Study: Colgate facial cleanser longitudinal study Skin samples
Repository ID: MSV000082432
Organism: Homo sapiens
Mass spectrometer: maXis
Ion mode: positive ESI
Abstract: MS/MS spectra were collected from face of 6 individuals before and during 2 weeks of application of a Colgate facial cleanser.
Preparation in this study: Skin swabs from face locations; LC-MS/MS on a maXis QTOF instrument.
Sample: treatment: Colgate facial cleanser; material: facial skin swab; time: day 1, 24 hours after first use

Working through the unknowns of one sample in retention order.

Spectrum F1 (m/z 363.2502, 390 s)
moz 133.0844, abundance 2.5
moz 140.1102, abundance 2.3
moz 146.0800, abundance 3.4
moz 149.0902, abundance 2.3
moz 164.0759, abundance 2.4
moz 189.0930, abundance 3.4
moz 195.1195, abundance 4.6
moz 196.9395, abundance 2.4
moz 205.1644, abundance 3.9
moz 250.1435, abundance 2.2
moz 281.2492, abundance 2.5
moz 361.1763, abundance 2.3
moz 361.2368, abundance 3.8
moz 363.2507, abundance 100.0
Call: Best ion formula, uncertain: C20H36NaO4+. This scan alone may not settle the call.

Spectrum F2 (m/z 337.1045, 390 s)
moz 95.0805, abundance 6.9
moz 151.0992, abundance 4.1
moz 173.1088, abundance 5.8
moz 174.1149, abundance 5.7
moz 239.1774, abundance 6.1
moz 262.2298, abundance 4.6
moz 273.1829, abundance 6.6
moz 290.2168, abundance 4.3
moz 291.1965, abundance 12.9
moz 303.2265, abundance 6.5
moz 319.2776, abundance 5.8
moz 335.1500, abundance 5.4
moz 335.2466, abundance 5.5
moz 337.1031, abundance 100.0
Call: Best ion formula, uncertain: C18H18NaO5+. This ion alone may not settle the call.

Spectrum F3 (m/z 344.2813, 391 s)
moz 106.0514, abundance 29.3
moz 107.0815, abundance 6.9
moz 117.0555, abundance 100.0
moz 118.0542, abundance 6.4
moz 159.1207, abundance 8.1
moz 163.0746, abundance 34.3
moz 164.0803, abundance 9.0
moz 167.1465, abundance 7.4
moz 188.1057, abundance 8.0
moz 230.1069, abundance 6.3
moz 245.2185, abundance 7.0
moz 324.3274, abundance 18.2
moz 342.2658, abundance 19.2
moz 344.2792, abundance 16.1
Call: Ion formula C19H38NO4+; adduct and structure open. This scan alone may not settle the call. Confidence 0.95.
Annotated peaks: 117.0555 C5H9O3+ | 163.0746 C10H11O2+ | 344.2792 C19H38NO4+ (precursor)

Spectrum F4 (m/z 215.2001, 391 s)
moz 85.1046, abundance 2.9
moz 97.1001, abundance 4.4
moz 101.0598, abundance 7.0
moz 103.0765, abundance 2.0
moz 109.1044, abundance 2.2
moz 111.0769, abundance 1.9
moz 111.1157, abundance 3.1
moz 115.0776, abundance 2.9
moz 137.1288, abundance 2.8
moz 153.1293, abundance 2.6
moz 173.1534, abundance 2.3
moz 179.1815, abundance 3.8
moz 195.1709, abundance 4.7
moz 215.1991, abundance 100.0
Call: C13H27O2+; most likely C13H26O2 as [M+H]+. No structure assigned.

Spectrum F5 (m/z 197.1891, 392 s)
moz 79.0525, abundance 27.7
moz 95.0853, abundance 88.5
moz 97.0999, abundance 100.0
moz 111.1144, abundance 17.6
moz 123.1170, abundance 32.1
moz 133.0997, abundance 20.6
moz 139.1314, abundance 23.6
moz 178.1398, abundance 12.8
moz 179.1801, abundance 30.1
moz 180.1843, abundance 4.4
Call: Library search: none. Ranked ion formulas (unconfirmed): C13H25O+ 0.92. If right, neutral C13H24O, [M+H]+. Under C13H25O+: fragments: 179.1801 C13H23+, 123.1170 C9H15+, 97.0999 C7H13+, 95.0853 C7H11+.

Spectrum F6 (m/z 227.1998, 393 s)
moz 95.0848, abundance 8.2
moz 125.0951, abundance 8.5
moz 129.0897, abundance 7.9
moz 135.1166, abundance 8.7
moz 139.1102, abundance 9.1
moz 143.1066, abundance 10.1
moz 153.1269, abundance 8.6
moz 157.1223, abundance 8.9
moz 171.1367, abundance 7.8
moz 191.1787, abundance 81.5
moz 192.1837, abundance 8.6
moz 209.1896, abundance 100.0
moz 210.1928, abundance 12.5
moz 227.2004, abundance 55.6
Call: Tentatively delta-Tetradecalactone, CCCCCCCCCC1CCCC(=O)O1 or a related isomer (C14H26O2, [M+H]+). Likely class: Lactones. Confidence 0.51.
Annotated peaks: 95.0848 C7H11+ | 125.0951 C8H13O+ | 129.0897 C7H13O2+ (loss of C7H14) | 143.1066 C8H15O2+ (loss of C6H12) | 153.1269 C10H17O+ (loss of C4H10O) | 157.1223 C9H17O2+ (loss of C5H10) | 171.1367 C10H19O2+ (loss of C4H8) | 191.1787 C14H23+ (loss of 2 H2O) | 209.1896 C14H25O+ (loss of H2O) | 227.2004 C14H27O2+ (precursor)
Ranked candidates for C14H26O2 [M+H]+: 0.36 delta-Tetradecalactone, CCCCCCCCCC1CCCC(=O)O1 | 0.07 gamma-Tetradecalactone, CCCCCCCCCCC1CCC(=O)O1 | 0.04 8-heptyloxocan-2-one, CCCCCCCC1CCCCCC(=O)O1 | 0.53 none of these

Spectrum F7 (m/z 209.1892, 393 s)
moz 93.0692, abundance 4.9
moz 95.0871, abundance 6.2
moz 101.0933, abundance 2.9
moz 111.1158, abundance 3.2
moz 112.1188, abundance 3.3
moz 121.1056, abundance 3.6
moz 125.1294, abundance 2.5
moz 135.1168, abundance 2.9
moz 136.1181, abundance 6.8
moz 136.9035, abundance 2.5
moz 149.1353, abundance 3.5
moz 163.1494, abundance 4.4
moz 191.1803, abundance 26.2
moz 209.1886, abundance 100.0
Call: C14H25O+; most likely C14H24O as [M+H]+. No structure assigned. Confidence 0.72.
Annotated peaks: 93.0692 C7H9+ | 111.1158 C8H15+ (loss of C6H10O) | 135.1168 C10H15+ (loss of C4H10O) | 191.1803 C14H23+ (loss of H2O) | 209.1886 C14H25O+ (precursor)

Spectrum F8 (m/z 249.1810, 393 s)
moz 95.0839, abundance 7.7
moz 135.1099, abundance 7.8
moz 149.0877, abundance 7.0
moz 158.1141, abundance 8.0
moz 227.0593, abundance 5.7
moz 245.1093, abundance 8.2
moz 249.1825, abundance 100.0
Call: Ion formula C14H26NaO2+; adduct and structure open. This ion alone may not settle the call.

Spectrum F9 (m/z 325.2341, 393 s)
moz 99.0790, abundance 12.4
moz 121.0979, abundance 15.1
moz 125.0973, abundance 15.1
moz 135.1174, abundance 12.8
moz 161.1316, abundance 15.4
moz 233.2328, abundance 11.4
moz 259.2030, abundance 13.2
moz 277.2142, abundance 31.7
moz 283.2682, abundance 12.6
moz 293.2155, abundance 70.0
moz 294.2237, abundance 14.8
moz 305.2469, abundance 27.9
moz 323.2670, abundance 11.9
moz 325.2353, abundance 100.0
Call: Ion formula C19H33O4+; adduct and structure open. This scan alone may not settle the call.

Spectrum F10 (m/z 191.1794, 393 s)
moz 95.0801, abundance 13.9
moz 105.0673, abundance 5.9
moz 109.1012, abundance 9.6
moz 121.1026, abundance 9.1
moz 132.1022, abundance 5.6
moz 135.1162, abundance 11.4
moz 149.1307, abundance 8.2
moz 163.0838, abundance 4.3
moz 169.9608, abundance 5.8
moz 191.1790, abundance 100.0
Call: Best ion formula, uncertain: C14H23+. May be an in-source fragment.

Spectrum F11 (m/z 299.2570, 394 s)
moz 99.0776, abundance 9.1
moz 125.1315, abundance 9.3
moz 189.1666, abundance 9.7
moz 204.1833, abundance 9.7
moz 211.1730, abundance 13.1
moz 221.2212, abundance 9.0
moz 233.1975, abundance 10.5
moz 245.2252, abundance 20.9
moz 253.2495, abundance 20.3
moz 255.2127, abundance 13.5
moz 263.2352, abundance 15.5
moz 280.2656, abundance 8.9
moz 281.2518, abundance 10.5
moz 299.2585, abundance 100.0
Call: Ion formula C18H35O3+; adduct and structure open.

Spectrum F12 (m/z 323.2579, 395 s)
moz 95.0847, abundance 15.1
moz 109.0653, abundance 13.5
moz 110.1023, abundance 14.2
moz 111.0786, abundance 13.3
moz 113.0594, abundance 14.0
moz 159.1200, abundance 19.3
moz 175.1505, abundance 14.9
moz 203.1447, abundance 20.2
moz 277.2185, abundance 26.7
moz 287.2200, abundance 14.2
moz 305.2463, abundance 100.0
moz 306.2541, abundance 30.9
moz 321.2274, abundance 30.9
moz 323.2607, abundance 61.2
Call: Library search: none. Formula: undetermined. Precursor loses H2O to 305.2463. Small ions: 109.0653 C7H9O+.

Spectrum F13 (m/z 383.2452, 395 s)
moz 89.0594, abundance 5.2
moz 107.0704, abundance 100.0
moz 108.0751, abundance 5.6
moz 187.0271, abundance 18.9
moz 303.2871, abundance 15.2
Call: [M+H]+ of C18H38O6S; probably 2-(2-tetradecoxyethoxy)ethyl hydrogen sulfate, CCCCCCCCCCCCCCOCCOCCOS(=O)(=O)O or a near isomer. Likely class: Organic sulfuric acids and derivatives. Confidence 0.75.
Annotated peaks: 89.0594 C4H9O2+ | 107.0704 C4H11O3+ | 187.0271 C4H11O6S+ | 303.2871 C18H39O3+ (loss of SO3)
Ranked candidates for C18H38O6S [M+H]+: 0.75 2-(2-tetradecoxyethoxy)ethyl hydrogen sulfate, CCCCCCCCCCCCCCOCCOCCOS(=O)(=O)O | 0.25 none of these

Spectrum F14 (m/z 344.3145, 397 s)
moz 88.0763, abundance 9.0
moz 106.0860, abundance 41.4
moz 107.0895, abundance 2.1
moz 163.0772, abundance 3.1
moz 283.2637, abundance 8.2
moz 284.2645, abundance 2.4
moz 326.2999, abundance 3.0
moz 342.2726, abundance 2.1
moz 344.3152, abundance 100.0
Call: C20H42NO3+; most likely C20H41NO3 as [M+H]+. No structure assigned. This scan alone may not settle the call. Confidence 0.77.
Annotated peaks: 88.0763 C4H10NO+ | 106.0860 C4H12NO2+ | 283.2637 C18H35O2+ (loss of C2H7NO) | 344.3152 C20H42NO3+ (precursor)
Ranked candidates for C20H41NO3 [M+H]+: 0.12 N,N-bis(2-hydroxyethyl)hexadecanamide, CCCCCCCCCCCCCCCC(=O)N(CCO)CCO | 0.88 none of these

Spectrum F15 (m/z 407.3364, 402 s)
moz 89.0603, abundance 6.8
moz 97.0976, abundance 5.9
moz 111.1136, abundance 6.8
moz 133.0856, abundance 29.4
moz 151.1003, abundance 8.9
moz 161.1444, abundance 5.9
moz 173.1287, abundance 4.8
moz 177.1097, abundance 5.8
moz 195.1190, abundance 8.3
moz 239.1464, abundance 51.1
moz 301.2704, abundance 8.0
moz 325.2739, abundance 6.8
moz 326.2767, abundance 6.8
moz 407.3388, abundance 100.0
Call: Ion formula C22H47O6+; adduct and structure open.

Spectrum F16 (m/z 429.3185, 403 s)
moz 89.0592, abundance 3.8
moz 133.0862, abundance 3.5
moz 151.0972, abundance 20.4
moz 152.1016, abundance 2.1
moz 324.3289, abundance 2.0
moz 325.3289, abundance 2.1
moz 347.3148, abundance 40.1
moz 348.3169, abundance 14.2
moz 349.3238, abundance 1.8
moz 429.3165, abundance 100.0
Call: C22H46NaO6+; most likely C22H46O6 as [M+Na]+. No structure assigned. This ion alone may not settle the call. Confidence 0.89.
Annotated peaks: 151.0972 C6H15O4+ | 347.3148 C20H43O4+ (loss of C2H3NaO2) | 429.3165 C22H46NaO6+ (precursor)

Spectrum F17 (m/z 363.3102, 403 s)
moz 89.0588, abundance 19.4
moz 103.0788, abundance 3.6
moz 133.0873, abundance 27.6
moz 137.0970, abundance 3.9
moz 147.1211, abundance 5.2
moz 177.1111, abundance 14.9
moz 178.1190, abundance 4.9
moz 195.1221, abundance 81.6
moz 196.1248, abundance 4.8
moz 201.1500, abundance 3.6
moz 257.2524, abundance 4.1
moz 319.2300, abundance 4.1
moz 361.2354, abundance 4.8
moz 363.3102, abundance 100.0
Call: C20H43O5+; most likely C20H42O5 as [M+H]+. No structure assigned. Likely class: Organooxygen compounds. Confidence 0.90.
Annotated peaks: 137.0970 C9H13O+ | 195.1221 C8H19O5+ | 363.3102 C20H43O5+ (precursor)
Ranked candidates for C20H42O5 [M+H]+: 0.37 3,6,9,12-Tetraoxatetracosan-1-ol, CCCCCCCCCCCCOCCOCCOCCOCCO | 0.07 2-[2-[2-(2-dodecan-2-yloxyethoxy)ethoxy]ethoxy]ethanol, CCCCCCCCCCC(C)OCCOCCOCCOCCO | 0.56 none of these

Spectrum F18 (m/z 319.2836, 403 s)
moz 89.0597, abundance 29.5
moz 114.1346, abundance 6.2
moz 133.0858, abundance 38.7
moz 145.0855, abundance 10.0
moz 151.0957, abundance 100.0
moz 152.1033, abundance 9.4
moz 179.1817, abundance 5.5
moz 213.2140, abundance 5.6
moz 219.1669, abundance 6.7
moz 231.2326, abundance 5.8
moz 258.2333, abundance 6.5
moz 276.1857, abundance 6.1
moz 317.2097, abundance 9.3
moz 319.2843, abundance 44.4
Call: C18H39O4+; most likely C18H38O4 as [M+H]+. No structure assigned. This scan alone may not settle the call. Confidence 0.73.
Annotated peaks: 145.0855 C7H13O3+ | 151.0957 C6H15O4+ | 231.2326 C14H31O2+ (loss of C4H8O2) | 319.2843 C18H39O4+ (precursor)

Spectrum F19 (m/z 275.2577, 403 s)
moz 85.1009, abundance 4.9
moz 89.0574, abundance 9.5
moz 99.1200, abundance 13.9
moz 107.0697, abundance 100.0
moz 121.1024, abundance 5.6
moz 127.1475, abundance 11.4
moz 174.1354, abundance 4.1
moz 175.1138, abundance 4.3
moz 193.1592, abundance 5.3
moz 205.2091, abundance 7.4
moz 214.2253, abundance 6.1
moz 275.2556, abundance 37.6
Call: Tentatively 2-(2-dodecoxyethoxy)ethanol, CCCCCCCCCCCCOCCOCCO or a related isomer (C16H34O3, [M+H]+). This scan alone may not settle the call. Confidence 0.62.
Annotated peaks: 85.1009 C6H13+ | 107.0697 C4H11O3+ | 127.1475 C9H19+ | 275.2556 C16H35O3+ (precursor)
Ranked candidates for C16H34O3 [M+H]+: 0.62 2-(2-dodecoxyethoxy)ethanol, CCCCCCCCCCCCOCCOCCO | 0.38 none of these

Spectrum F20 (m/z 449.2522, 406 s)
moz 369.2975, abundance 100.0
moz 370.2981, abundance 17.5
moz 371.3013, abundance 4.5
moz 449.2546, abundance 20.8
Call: [M+Na]+ of C20H42O7S; probably 2-[2-(2-tetradecoxyethoxy)ethoxy]ethyl hydrogen sulfate, CCCCCCCCCCCCCCOCCOCCOCCOS(=O)(=O)O or a near isomer. Confidence 0.79.
Annotated peaks: 369.2975 C20H42NaO4+ (loss of SO3) | 449.2546 C20H42NaO7S+ (precursor)
Ranked candidates for C20H42O7S [M+Na]+: 0.79 2-[2-(2-tetradecoxyethoxy)ethoxy]ethyl hydrogen sulfate, CCCCCCCCCCCCCCOCCOCCOCCOS(=O)(=O)O | 0.21 none of these

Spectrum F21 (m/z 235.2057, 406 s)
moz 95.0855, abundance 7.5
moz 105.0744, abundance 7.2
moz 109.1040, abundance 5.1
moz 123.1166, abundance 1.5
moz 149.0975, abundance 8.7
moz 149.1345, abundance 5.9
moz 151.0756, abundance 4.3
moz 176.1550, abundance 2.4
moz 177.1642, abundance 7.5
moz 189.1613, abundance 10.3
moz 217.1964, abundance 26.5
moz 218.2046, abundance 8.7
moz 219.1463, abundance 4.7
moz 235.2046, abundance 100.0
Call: Ion formula C16H27O+; adduct and structure open. May be an in-source fragment.

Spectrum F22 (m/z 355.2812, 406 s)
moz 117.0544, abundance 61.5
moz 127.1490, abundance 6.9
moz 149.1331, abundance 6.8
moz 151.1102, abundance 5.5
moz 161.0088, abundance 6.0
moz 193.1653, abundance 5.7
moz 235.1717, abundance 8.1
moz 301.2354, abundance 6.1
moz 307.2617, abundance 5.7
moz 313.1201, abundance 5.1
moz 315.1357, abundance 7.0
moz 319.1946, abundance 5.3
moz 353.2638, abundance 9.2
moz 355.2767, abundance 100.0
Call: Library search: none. Ranked ion formulas (unconfirmed): C21H39O4+ 0.20. Small ions: 149.1331 C11H17+, 127.1490 C9H19+, 117.0544 C5H9O3+.

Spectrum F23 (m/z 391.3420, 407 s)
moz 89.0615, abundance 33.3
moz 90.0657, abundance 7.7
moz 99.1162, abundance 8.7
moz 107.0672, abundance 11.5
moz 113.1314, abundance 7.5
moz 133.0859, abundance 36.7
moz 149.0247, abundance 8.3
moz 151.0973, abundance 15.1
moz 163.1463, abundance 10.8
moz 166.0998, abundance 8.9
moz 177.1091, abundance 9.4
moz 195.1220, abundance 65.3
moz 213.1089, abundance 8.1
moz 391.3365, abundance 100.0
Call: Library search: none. Formula: undetermined. Small ions: 113.1314 C8H17+, 99.1162 C7H15+.

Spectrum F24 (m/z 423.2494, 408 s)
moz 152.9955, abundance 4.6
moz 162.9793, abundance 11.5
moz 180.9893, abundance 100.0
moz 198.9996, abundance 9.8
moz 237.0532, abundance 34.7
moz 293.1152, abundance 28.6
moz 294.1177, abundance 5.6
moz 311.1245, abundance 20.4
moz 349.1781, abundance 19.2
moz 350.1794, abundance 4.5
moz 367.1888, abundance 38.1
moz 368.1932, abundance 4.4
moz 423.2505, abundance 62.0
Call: [M+H]+ of C20H39O7P, probably dibutyl 2-dibutoxyphosphorylbutanedioate, CCCCOC(=O)CC(C(=O)OCCCC)P(=O)(OCCCC)OCCCC. Confidence 0.76.
Annotated peaks: 152.9955 C3H6O5P+ | 162.9793 C4H4O5P+ | 180.9893 C4H6O6P+ | 198.9996 C4H8O7P+ | 237.0532 C8H14O6P+ | 293.1152 C12H22O6P+ | 311.1245 C12H24O7P+ | 349.1781 C16H30O6P+ (loss of C4H10O) | 367.1888 C16H32O7P+ (loss of C4H8) | 423.2505 C20H40O7P+ (precursor)
Ranked candidates for C20H39O7P [M+H]+: 0.76 dibutyl 2-dibutoxyphosphorylbutanedioate, CCCCOC(=O)CC(C(=O)OCCCC)P(=O)(OCCCC)OCCCC | 0.24 none of these

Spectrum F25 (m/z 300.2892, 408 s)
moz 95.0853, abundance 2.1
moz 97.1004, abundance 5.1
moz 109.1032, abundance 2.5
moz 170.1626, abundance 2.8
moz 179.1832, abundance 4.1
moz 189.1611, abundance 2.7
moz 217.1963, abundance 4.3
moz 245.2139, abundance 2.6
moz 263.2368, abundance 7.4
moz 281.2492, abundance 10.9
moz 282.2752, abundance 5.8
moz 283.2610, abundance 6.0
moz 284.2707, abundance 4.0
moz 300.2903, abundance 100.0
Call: Ion formula C18H38NO2+; adduct and structure open.

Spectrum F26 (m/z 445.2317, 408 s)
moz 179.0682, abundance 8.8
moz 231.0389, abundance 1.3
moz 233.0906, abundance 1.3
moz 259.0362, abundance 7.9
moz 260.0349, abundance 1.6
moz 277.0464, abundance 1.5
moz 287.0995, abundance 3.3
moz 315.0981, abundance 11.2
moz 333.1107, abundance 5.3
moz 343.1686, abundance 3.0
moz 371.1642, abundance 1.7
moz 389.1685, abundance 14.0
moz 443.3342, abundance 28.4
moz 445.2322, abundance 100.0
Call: Best ion formula, uncertain: C20H39NaO7P+.

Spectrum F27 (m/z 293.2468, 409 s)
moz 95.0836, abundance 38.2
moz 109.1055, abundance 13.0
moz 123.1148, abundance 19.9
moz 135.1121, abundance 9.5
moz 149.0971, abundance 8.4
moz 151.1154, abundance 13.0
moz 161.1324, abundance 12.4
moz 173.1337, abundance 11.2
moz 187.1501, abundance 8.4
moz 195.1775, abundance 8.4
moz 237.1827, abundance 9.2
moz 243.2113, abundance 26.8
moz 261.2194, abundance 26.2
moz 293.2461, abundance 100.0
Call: Ion formula C19H33O2+; adduct and structure open.

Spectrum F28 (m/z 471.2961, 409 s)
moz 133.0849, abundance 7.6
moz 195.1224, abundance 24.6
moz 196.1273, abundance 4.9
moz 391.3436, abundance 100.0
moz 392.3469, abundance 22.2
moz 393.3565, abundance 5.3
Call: [M+H]+ of C22H46O8S; probably CCCCCCCCCCCCCCOCCOCCOCCOCCOS(=O)(=O)O or a near isomer. Likely class: Organic sulfuric acids and derivatives. Confidence 0.71.
Annotated peaks: 133.0849 C6H13O3+ | 195.1224 C8H19O5+ | 391.3436 C22H47O5+ (loss of SO3)
Ranked candidates for C22H46O8S [M+H]+: 0.71 CCCCCCCCCCCCCCOCCOCCOCCOCCOS(=O)(=O)O | 0.29 none of these

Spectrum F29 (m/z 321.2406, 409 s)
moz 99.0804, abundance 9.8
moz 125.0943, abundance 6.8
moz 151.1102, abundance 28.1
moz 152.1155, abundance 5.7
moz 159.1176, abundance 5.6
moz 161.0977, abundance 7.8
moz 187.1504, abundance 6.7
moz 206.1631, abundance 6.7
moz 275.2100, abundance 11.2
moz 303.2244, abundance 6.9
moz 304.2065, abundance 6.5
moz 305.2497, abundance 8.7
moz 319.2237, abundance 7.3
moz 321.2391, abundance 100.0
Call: Best ion formula, uncertain: C18H34NaO3+. This ion alone may not settle the call.
